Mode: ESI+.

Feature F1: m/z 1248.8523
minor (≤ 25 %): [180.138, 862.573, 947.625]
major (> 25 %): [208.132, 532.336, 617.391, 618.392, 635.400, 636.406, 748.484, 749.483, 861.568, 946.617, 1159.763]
Tentative composition C63H114N11O14+. Estimated probability 0.51. Retention 463 s.
Possible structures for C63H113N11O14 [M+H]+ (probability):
- CC=CCC(C)C(O)C1C(=O)NC(CC)C(=O)N(C)C(CO)C(=O)N(C)C(CC(C)(C)O)C(=O)NC(C(C)C)C(=O)N(C)C(CC(C)C)C(=O)NC(C)C(=O)NC(C)C(=O)N(C)C(CC(C)C)C(=O)N(C)C(CC(C)C)C(=O)N(C)C(C(C)C)C(=O)N1C (19%)
- other (81%)
Peak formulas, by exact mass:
- m/z 180.138 C11H18NO+
- m/z 208.132 C12H18NO2+

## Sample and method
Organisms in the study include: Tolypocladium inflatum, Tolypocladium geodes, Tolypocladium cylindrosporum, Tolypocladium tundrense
MS platform: 6545 Q-TOF LC/MS
Preparation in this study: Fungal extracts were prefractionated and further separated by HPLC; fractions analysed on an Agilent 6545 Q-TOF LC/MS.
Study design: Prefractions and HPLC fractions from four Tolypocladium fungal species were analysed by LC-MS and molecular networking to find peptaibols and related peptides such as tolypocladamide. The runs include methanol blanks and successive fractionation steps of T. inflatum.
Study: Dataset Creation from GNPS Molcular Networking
